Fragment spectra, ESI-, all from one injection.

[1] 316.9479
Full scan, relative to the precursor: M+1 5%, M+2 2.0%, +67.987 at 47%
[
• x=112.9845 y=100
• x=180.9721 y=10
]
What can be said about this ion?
Probably not a sample metabolite as such: salt cluster ion, C5HO6F6Na2-. tR 7.1 min. Collision energy 40.

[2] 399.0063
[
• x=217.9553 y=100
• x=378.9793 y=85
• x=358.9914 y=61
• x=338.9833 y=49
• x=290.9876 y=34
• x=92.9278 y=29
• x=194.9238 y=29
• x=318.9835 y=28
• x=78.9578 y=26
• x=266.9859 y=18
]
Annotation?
Likely inorganic or metal-containing ion. This scan alone may not settle the call. The spectrum may be mixed. tR 7.0 min. Collision energy 40.

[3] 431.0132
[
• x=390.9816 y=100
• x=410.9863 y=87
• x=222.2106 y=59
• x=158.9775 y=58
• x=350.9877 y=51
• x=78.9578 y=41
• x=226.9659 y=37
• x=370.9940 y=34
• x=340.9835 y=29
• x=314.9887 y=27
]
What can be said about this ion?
Likely inorganic or metal-containing ion. This scan alone may not settle the call. The spectrum may be mixed. tR 7.1 min. Collision energy 40.

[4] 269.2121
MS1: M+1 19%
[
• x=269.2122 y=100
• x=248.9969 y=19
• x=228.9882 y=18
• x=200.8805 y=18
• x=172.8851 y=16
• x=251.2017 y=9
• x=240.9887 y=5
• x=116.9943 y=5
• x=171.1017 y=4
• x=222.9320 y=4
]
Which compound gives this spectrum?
The ion is C16H29O3-. tR 7.0 min. Collision energy 40.

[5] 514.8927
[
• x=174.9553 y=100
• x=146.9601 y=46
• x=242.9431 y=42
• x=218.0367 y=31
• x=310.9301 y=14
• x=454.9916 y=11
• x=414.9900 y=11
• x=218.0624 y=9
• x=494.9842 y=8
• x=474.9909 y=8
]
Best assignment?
Likely inorganic or metal-containing ion. The spectrum may be mixed. tR 7.0 min. Collision energy 40.

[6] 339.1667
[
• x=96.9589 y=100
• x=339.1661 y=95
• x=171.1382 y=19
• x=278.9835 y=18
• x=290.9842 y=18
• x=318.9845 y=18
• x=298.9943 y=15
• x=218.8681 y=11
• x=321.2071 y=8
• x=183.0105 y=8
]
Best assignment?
Likely formula C15H32O4S2 ([M-H]-, ion C15H31O4S2-). This scan alone may not settle the call. The spectrum may be mixed. tR 7.1 min. Collision energy 40.
Peak assignments: 339.1661 C15H31O4S2- (precursor); 171.1382 C10H19O2-; 96.9589 HO4S-
Chance of each structure for C15H32O4S2 [M-H]-: CCCCCCCCCCCCSCCCOS(=O)(=O)O (in silico), p=0.14; something else, p=0.86

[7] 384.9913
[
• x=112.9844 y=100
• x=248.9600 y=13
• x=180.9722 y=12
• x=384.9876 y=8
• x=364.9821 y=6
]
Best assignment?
Likely inorganic or metal-containing ion. The spectrum may be mixed. tR 7.0 min. Collision energy 40.

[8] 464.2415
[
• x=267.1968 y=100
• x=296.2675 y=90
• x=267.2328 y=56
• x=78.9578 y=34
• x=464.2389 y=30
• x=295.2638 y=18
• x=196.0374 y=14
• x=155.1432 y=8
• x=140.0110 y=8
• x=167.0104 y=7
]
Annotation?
Probably PE 16:1, C21H40NO8P, as [M-H]-. The spectrum may be mixed. tR 7.1 min. Collision energy 40.
Peak assignments: 464.2389 C21H39NO8P- (precursor); 295.2638 C19H35O2-; 267.2328 C17H31O2-; 267.1968 C19H25N-•; 196.0374 C5H11NO5P-; 167.0104 C4H8O5P-; 155.1432 C10H19O-; 140.0110 C2H7NO4P-; 78.9578 O3P-

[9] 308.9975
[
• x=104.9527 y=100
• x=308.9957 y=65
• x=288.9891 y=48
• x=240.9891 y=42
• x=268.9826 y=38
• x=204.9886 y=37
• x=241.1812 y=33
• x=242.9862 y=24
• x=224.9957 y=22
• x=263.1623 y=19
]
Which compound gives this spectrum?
Ion formula probably C12H3F6O3-. Much of the strong signal is not assigned to this ion. The spectrum may be mixed. tR 7.1 min. Collision energy 40.

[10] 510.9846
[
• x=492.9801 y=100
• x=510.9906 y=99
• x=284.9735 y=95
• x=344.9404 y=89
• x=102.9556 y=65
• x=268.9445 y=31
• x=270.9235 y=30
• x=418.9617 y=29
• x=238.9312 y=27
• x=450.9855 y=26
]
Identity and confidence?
Likely inorganic or metal-containing ion. The spectrum may be mixed. tR 7.1 min. Collision energy 40.

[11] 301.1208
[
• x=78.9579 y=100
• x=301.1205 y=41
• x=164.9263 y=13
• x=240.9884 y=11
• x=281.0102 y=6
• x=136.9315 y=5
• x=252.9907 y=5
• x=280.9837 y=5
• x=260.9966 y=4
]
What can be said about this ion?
Likely formula C14H23O5P ([M-H]-, ion C14H22O5P-). The spectrum may be mixed. tR 7.0 min. Collision energy 40.
Peak assignments: 301.1205 C14H22O5P- (precursor); 78.9579 O3P-

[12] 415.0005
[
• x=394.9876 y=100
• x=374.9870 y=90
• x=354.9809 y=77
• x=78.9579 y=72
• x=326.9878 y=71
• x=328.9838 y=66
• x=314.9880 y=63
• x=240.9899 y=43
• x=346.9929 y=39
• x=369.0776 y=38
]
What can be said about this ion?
Likely inorganic or metal-containing ion. This scan alone may not settle the call. The spectrum may be mixed. tR 7.0 min. Collision energy 40.

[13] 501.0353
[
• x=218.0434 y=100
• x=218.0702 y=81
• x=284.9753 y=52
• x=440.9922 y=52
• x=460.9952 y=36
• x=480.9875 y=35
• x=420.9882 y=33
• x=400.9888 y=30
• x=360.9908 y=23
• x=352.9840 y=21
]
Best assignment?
Unassigned. The spectrum may be mixed. tR 7.1 min. Collision energy 40.

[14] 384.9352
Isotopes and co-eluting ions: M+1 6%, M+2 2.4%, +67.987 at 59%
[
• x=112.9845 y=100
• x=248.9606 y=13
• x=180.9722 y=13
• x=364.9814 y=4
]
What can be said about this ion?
Probably not a sample metabolite as such: salt cluster ion, C6O6F9Na2-. tR 7.1 min. Collision energy 40.

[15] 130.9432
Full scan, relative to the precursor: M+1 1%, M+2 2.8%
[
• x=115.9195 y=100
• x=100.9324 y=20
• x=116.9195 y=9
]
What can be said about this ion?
Likely inorganic or metal-containing ion. tR 7.1 min. Collision energy 40.

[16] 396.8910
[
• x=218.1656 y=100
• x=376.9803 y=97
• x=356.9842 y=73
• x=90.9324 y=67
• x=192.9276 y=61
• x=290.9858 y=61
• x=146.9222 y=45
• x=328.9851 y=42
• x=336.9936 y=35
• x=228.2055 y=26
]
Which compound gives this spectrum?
Likely inorganic or metal-containing ion. The spectrum may be mixed. tR 7.0 min. Collision energy 40.

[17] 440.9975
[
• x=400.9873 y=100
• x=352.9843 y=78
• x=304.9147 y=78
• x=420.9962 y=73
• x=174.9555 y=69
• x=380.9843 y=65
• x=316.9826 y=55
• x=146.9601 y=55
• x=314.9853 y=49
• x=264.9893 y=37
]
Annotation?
Likely inorganic or metal-containing ion. This scan alone may not settle the call. The spectrum may be mixed. tR 7.0 min. Collision energy 40.

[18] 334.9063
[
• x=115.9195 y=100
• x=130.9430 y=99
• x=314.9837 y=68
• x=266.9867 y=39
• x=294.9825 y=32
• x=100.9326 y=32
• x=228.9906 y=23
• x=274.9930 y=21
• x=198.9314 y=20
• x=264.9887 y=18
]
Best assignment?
Likely inorganic or metal-containing ion. The spectrum may be mixed. tR 7.1 min. Collision energy 40.

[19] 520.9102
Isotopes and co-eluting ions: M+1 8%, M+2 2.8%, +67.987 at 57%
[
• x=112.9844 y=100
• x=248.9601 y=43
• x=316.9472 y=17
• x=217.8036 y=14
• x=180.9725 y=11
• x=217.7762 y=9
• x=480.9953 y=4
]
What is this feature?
Likely inorganic or metal-containing ion. tR 7.1 min. Collision energy 40.

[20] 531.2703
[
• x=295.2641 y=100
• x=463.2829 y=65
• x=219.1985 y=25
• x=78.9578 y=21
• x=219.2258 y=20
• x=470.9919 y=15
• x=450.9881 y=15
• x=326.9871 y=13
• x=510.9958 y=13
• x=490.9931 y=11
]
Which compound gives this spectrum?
Ion formula probably C24H45NaO9P-. Another ion of the same compound would help confirm this. The spectrum may be mixed. tR 7.1 min. Collision energy 40.
Peak assignments: 463.2829 C23H44O7P- (CHNaO2 lost); 295.2641 C19H35O2-; 78.9578 O3P-

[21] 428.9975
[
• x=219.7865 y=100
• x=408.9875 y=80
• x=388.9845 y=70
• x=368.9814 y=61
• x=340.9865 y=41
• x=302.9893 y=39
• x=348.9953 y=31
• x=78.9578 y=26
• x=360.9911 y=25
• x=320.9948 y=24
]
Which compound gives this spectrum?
Likely inorganic or metal-containing ion. This scan alone may not settle the call. The spectrum may be mixed. tR 7.1 min. Collision energy 40.

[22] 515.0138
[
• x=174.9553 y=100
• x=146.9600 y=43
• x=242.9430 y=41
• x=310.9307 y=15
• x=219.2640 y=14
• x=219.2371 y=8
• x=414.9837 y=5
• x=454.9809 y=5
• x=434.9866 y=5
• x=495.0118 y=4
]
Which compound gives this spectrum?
Likely inorganic or metal-containing ion. The spectrum may be mixed. tR 7.1 min. Collision energy 40.

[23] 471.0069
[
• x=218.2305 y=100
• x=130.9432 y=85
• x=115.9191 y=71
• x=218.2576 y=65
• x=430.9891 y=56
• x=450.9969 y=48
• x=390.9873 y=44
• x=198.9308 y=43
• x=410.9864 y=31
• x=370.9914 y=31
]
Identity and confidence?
Likely inorganic or metal-containing ion. This scan alone may not settle the call. The spectrum may be mixed. tR 7.1 min. Collision energy 40.

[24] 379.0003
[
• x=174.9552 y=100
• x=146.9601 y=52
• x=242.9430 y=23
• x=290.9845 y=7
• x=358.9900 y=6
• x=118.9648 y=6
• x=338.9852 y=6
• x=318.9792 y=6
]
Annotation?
Likely inorganic or metal-containing ion. The spectrum may be mixed. tR 7.1 min. Collision energy 40.

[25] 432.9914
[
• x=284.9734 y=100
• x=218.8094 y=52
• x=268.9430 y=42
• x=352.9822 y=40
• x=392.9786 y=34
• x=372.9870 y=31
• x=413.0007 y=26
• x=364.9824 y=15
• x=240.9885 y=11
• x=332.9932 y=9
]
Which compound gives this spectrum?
Likely metal adduct ion. The spectrum may be mixed. tR 7.1 min. Collision energy 40.

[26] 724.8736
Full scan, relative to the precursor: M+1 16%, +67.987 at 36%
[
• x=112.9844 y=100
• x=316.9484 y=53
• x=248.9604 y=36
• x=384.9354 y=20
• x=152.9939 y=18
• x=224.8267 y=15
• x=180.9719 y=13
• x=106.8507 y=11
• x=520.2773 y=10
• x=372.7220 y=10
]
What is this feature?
Probably not a sample metabolite as such: salt cluster ion, C11H7O18F6Na8-. tR 7.1 min. Collision energy 40.

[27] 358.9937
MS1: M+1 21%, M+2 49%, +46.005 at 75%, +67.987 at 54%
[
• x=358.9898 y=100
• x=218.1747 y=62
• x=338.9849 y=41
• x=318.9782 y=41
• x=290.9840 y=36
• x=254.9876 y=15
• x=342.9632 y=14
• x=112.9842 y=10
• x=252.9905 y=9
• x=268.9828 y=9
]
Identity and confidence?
Likely inorganic or metal-containing ion. This scan alone may not settle the call. tR 7.1 min. Collision energy 40.

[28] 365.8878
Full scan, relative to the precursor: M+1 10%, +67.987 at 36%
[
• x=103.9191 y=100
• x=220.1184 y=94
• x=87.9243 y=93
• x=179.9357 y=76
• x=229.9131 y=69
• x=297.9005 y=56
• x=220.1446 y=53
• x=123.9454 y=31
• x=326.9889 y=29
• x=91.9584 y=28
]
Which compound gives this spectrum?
Likely inorganic or metal-containing ion. tR 7.1 min. Collision energy 40.

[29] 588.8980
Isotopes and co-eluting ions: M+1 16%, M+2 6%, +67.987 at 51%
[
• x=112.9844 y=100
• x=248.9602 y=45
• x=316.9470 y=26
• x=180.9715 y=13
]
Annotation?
Likely inorganic or metal-containing ion. tR 7.1 min. Collision energy 40.

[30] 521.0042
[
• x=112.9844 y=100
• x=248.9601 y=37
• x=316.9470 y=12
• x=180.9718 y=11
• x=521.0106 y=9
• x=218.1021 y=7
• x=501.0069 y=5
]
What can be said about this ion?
Likely inorganic or metal-containing ion. The spectrum may be mixed. tR 7.0 min. Collision energy 40.

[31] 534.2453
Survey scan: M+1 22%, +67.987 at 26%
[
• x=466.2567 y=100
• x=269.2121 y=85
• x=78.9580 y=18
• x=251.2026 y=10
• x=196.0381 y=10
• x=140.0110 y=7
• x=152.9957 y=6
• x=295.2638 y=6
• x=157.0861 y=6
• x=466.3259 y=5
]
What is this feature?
Probably PE 16:0, C21H42NO8P, as [M-H+HCOONa]-. Another ion of the same compound would help confirm this. tR 7.0 min. Collision energy 40.
Peak assignments: 466.2567 C21H41NO8P- (CHNaO2 lost); 295.2638 C19H35O2-; 269.2121 C16H29O3-; 157.0861 C8H13O3-; 78.9580 O3P-

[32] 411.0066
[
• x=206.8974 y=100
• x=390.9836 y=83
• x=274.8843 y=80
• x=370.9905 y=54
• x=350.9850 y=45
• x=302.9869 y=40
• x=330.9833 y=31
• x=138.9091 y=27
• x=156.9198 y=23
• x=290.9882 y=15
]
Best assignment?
Likely inorganic or metal-containing ion. The spectrum may be mixed. tR 7.1 min. Collision energy 40.

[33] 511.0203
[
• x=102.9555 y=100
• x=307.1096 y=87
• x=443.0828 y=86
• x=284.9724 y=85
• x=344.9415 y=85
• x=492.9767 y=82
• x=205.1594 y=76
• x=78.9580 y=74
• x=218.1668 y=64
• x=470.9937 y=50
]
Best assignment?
Likely inorganic or metal-containing ion. The spectrum may be mixed. tR 7.0 min. Collision energy 40.

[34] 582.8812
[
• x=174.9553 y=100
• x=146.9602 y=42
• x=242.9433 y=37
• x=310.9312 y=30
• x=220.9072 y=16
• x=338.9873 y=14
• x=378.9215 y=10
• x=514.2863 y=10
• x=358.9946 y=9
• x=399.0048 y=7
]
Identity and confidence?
Likely inorganic or metal-containing ion. The spectrum may be mixed. tR 7.0 min. Collision energy 40.

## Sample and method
Sample origin: Edwardsiella tarda
Instrument: Agilent 6470A
Sample metadata: strain: ATCC 15947; treatment: exogenous L-arginine; time: 5 h; medium: M9 minimal medium; material: Bacterial cells; chromatography: Normal phase; Agilent ZORBAX Eclipse Plus C18 (100 x 2.1 mm, 3.5 µm)
Dataset: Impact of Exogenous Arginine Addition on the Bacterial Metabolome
